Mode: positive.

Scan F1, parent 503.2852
{87.0381, 55} {109.0985, 79} {116.0668, 178} {120.0785, 233}(C8H10N+) {130.0625, 57} {169.1301, 270} {197.1298, 89}(C15H17+) {201.1283, 63} {213.1230, 86} {213.1567, 999}(C11H21N2O2+) {214.1580, 195} {217.1236, 72} {241.1501, 506} {242.1567, 99} {247.1434, 151} {263.1378, 177}(C14H19N2O3+) {265.1887, 54}(C15H25N2O2+) {268.1142, 58}(C13H18NO5+) {295.1769, 62}(C19H23N2O+) {331.2169, 65}(C16H31N2O5+ loss of C10H8N2O) {337.1380, 56}(C16H21N2O6+ loss of C10H18N2) {339.1132, 58} {367.2224, 54}(C24H31O3+ loss of C2H8N4O3) {385.2469, 55}(C23H33N2O3+ loss of C3H6N2O3) {388.2195, 54}(C21H30N3O4+ loss of C5H9NO2) {457.2506, 57} {462.0967, 84} {483.2703, 58}
Assignment: Likely formula C26H38N4O6 ([M+H]+, ion C26H39N4O6+). A better scan would help confirm this. Estimated probability 0.88. RT = 4.2 min

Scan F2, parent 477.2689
{86.0921, 53} {101.0667, 53} {103.0503, 32} {116.0659, 269} {120.0764, 393} {142.1176, 55} {143.1136, 26} {187.1409, 999}(C9H19N2O2+) {188.1448, 89} {215.1352, 116}(C10H19N2O3+) {216.1413, 24} {263.1364, 215}(C14H19N2O3+)
Assignment: Tentative composition C24H37N4O6+. A better scan would help confirm this. Estimated probability 0.79. RT = 3.7 min

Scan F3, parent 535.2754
{86.0910, 86} {87.0960, 25} {103.0500, 23} {112.0703, 27} {116.0663, 436} {120.0767, 282} {130.0835, 28} {132.0625, 580} {133.0673, 22} {199.1420, 25} {225.1574, 64}(C12H21N2O2+) {227.1341, 88}(C6H19N4O5+) {228.1406, 30} {243.1667, 43}(C12H23N2O3+) {245.1468, 999}(C11H21N2O4+) {246.1088, 23} {246.1498, 192} {253.1530, 102}(C13H21N2O3+) {254.1551, 24} {263.1367, 436}(C14H19N2O3+) {264.1411, 97} {273.1403, 328}(C12H21N2O5+) {274.1491, 31} {278.1914, 28} {305.1194, 23} {337.1046, 22} {420.2271, 34} {460.3118, 22}
Assignment: Likely formula C26H38N4O8 ([M+H]+, ion C26H39N4O8+). Likely class: Polypeptides. Estimated probability 0.89. RT = 3.7 min

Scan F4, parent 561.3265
{103.0516, 73} {116.0664, 282} {120.0754, 93}(C3H10N3O2+) {146.0907, 92}(C5H12N3O2+) {149.0555, 229} {160.0927, 314} {168.0618, 79} {190.1184, 110} {192.0977, 999} {193.0977, 208}(C15H13+) {229.1477, 71} {239.1341, 71} {263.1331, 151}(C9H19N4O5+) {269.1072, 92}(C7H17N4O7+) {269.1516, 83}(C18H21O2+) {273.1770, 176}(C13H25N2O4+) {274.1570, 68}(C20H20N+) {275.1753, 80}(C21H23+) {281.1439, 108} {305.1860, 356}(C22H25O+) {306.1843, 101} {309.1471, 91}(C20H21O3+) {317.2023, 104}(C15H29N2O5+) {338.0971, 84} {372.6902, 69} {404.6692, 70} {484.2894, 133}(C28H40N2O5+•) {559.2674, 74}
Assignment: Likely formula C29H44N4O7 ([M+H]+, ion C29H45N4O7+). A better scan would help confirm this. Estimated probability 0.87. RT = 4.2 min

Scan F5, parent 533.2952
{86.0921, 78} {110.0650, 127} {112.0709, 469} {113.0799, 57}(C4H9N4+) {116.0662, 644} {120.0771, 391} {121.0901, 70} {130.0830, 236} {140.0653, 64} {149.0568, 64} {155.1120, 66} {197.1612, 114} {224.1095, 77}(C8H18NO6+) {225.1567, 999}(C12H21N2O2+) {226.1617, 197} {229.0795, 62}(C9H13N2O5+) {243.1659, 223} {244.1652, 66} {253.1523, 469}(C13H21N2O3+) {254.1545, 90} {263.1347, 427}(C14H19N2O3+) {277.1271, 66}(C13H17N4O3+) {277.1460, 70}(C10H21N4O5+) {305.1177, 61} {315.1491, 61} {322.1818, 87}(C14H28NO7+) {337.1036, 171} {531.2863, 59}
Assignment: Tentative composition C27H41N4O7+. Estimated probability 0.57. RT = 3.6 min.
Possible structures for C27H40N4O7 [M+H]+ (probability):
  CC(C)CC(NC(=O)C(CO)NC(=O)C(C)C)C(=O)NC(Cc1ccccc1)C(=O)N1CCCC1C(=O)O (in silico) 0.11
  not listed 0.89

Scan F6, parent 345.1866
{77.0343, 40} {100.0699, 50} {105.0298, 693} {125.0429, 35} {137.0577, 30} {149.0903, 35} {153.0887, 37} {155.0773, 54} {163.0725, 263}(C10H11O2+ loss of C5H19NaO5) {164.0773, 84} {200.8573, 33} {207.0756, 42} {210.1231, 32} {215.1308, 38} {217.1347, 30} {225.0877, 40} {225.1242, 32} {231.0808, 31} {235.0789, 36} {247.0753, 46}(C8H16NaO7+ loss of C7H14) {259.1227, 34} {263.0626, 37} {267.0940, 32} {271.1583, 38} {273.1633, 999}(C12H26NaO5+ loss of C3H4O2) {274.1671, 74} {279.0538, 38} {345.1865, 345}(C15H30NaO7+ (precursor))
Assignment: Likely formula C15H30O7 ([M+Na]+, ion C15H30NaO7+). A better scan would help confirm this. Estimated probability 0.85. RT = 4.0 min.
Possible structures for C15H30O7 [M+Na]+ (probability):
  CCCCOCCOCCOCCOCCOCCC(=O)O 0.21
  CC(O)COC(C)COC(C)COC(C)COCCC(=O)O 0.06
  CC(O)COC(C)COC(C)COC(C)COC(C)C(=O)O (in silico) 0.05
  not listed 0.68

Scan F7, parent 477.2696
{84.0638, 88} {101.0666, 118} {116.0644, 308} {120.0773, 371} {121.0827, 167} {142.1174, 99} {149.0506, 86} {162.0627, 96} {165.0928, 85} {170.0564, 90} {174.0515, 86} {178.0528, 94} {184.0918, 91}(C4H14N3O5+) {187.1401, 999} {194.0860, 96} {203.0983, 96} {215.1387, 218}(C13H17N3+•) {230.0500, 168}(C8H10N2O6+•) {255.0730, 135}(C14H11N2O3+) {263.1359, 192}(C14H19N2O3+) {267.1230, 106}(C17H17NO2+•) {267.1578, 101} {281.1612, 85}(C18H21N2O+ loss of C6H16N2O5) {285.1348, 85} {294.0799, 97} {330.1732, 91} {385.1438, 96} {430.1522, 87}
Assignment: Tentative composition C24H37N4O6+. Estimated probability 0.58. RT = 3.7 min.
Possible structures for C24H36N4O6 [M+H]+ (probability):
  CC(C)CC(NC(=O)C(N)C(C)O)C(=O)NC(Cc1ccccc1)C(=O)N1CCCC1C(=O)O (in silico) 0.06
  CCC(C)C(NC(=O)C(N)C(C)O)C(=O)NC(Cc1ccccc1)C(=O)N1CCCC1C(=O)O (in silico) 0.04
  CNCCCCC(NC(=O)C(C)O)C(=O)NC(Cc1ccccc1)C(=O)N1CCCC1C(=O)O (in silico) 0.03
  not listed 0.87

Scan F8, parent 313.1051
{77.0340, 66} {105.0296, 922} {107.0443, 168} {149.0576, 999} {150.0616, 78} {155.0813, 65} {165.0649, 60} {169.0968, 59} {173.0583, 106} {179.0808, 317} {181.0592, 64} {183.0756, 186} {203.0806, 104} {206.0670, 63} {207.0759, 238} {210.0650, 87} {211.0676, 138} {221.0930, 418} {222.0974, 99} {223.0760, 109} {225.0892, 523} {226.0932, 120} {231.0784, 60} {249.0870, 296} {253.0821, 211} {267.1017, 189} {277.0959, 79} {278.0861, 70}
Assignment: Losses from the precursor: C2H4O2 to 253.0821, CH2O2 + H2O to 249.0870. RT = 4.1 min

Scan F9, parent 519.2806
{77.0330, 70} {98.0543, 89} {100.0622, 93} {116.0667, 693} {117.0639, 69}(C4H9N2O2+) {120.0733, 197} {127.1212, 71}(C7H15N2+) {129.0676, 90}(C10H9+) {183.1491, 76} {199.2115, 84} {206.1162, 78}(C12H16NO2+) {211.1427, 999}(C11H19N2O2+) {216.0954, 77}(C8H14N3O4+) {220.0991, 70} {229.1233, 78} {229.1500, 237} {239.1361, 356}(C12H19N2O3+) {240.1367, 100} {253.1521, 76}(C13H21N2O3+) {257.1442, 153}(C7H21N4O6+) {258.1471, 95}(C16H20NO2+) {263.1341, 536} {264.1453, 80}(C17H18N3+) {291.0630, 91} {335.1060, 70} {337.1008, 206}(C15H17N2O7+ loss of C11H22N2) {348.1974, 80}(C16H30NO7+ loss of C10H9N3) {442.1676, 69}
Assignment: Likely formula C26H38N4O7 ([M+H]+, ion C26H39N4O7+). Likely class: Carboxylic acids and derivatives. A better scan would help confirm this. Estimated probability 0.87. RT = 3.6 min

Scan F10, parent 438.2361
{119.0473, 156}(C8H7O+) {120.0480, 61} {124.0390, 62}(C6H6NO2+) {138.0775, 57} {145.0233, 58}(C4H5N2O4+) {146.0316, 46} {147.0404, 999}(C7H5N3O+•) {148.0411, 67} {182.1222, 45} {203.1142, 66}(C12H15N2O+) {204.0978, 687} {205.1017, 40} {221.1251, 64}(C12H17N2O2+) {225.0864, 59} {228.1387, 74} {249.0728, 52} {275.1710, 195}(C16H23N2O2+ loss of C9H9NO2) {276.1728, 88} {280.1161, 56} {291.0674, 43} {292.0743, 59} {292.1997, 242}(C16H26N3O2+ loss of C9H6O2) {320.1262, 43}(C20H18NO3+ loss of C5H14N2O) {348.1281, 62} {368.1576, 51}(C20H22N3O4+ loss of C5H10) {375.1924, 48} {421.2058, 70}(C25H29N2O4+ loss of NH3) {438.2342, 85}(C25H32N3O4+ (precursor))
Assignment: Tentatively Dicoumaroyl Spermidine, O=C(C=Cc1ccc(O)cc1)NCCCCNCCCNC(=O)C=Cc1ccc(O)cc1 (C25H31N3O4, [M+H]+). Estimated probability 0.69. RT = 3.7 min.
Possible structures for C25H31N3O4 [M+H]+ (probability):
  Dicoumaroyl Spermidine, O=C(C=Cc1ccc(O)cc1)NCCCCNCCCNC(=O)C=Cc1ccc(O)cc1 0.69
  O=C1CC(c2ccc(O)cc2)NCCCN(C(=O)C=Cc2ccc(O)cc2)CCCCN1 0.07
  not listed 0.24

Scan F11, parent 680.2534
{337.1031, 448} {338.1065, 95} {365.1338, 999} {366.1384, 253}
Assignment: Ranked ion formulas (unconfirmed): C32H42NO15+ 0.29. RT = 4.2 min

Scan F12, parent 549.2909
{100.0707, 188} {116.0658, 350} {120.0771, 280} {126.0901, 46}(C7H12NO+) {146.0776, 999} {147.0784, 81} {155.0821, 28} {166.0471, 28} {206.1129, 35} {213.1567, 45}(C11H21N2O2+) {223.1404, 49}(C12H19N2O2+) {233.1611, 39} {239.1726, 215}(C13H23N2O2+) {240.1790, 32} {241.1507, 51}(C12H21N2O3+) {258.1838, 24} {259.1632, 860}(C12H23N2O4+) {260.1645, 142} {263.1358, 410}(C14H19N2O3+) {264.1395, 43} {267.1660, 66}(C14H23N2O3+) {269.1457, 36} {287.1583, 338}(C13H23N2O5+) {288.1641, 61} {293.1421, 24} {337.1034, 188} {338.1057, 43} {434.2250, 38}
Assignment: Tentative composition C27H41N4O8+. Estimated probability 0.63. RT = 3.8 min

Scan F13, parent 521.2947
{100.0691, 135} {116.0660, 198} {117.0710, 55} {118.0813, 747} {119.0854, 70} {120.0744, 172}(C3H10N3O2+) {128.0610, 53} {138.0879, 50} {145.0612, 51} {156.0757, 57}(C6H10N3O2+) {184.0827, 61} {206.1167, 109}(C12H16NO2+) {211.1407, 104}(C11H19N2O2+) {212.1413, 49} {220.1289, 99} {229.1531, 61}(C11H21N2O3+) {231.1679, 999}(C11H23N2O3+) {232.1676, 68}(C15H22NO+) {259.1627, 232}(C12H23N2O4+) {260.1652, 64} {263.1380, 165}(C17H17N3+•) {267.0941, 63}(C12H15N2O5+) {277.1858, 53} {327.0938, 52} {337.1089, 63}(C14H17N4O6+ loss of C12H24O) {425.2415, 98}(C25H33N2O4+ loss of CH8N2O3) {437.0839, 58} {519.1364, 52}
Assignment: Tentative composition C26H41N4O7+. Estimated probability 0.66. RT = 3.7 min

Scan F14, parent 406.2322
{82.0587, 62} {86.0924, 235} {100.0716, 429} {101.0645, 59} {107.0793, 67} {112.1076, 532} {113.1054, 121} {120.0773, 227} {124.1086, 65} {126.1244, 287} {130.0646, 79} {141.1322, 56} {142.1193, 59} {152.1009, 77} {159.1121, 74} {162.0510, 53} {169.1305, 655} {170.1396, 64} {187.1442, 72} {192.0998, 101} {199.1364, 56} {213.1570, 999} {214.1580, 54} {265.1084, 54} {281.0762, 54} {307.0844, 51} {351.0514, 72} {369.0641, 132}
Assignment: Low-mass fragments fit 130.0646 C9H8N+, 113.1054 C6H13N2+, 107.0793 C3H11N2O2+. RT = 4.1 min

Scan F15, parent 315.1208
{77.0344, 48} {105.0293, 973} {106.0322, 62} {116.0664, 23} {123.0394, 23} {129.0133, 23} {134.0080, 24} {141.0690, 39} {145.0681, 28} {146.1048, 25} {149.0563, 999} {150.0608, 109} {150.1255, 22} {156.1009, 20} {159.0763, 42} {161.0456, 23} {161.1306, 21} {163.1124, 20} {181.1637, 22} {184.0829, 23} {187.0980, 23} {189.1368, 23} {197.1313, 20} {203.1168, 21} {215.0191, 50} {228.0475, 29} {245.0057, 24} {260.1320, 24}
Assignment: Ion formula C18H19O5+; adduct and structure open. Much of the strong signal is not assigned to this ion. RT = 3.7 min

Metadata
Sample origin: Mus musculus
Instrument: maXis
Material: feces
Strain: C57BL/6NHsd
Project: Letrozole Treated Mice Fecal Metabolome
MassIVE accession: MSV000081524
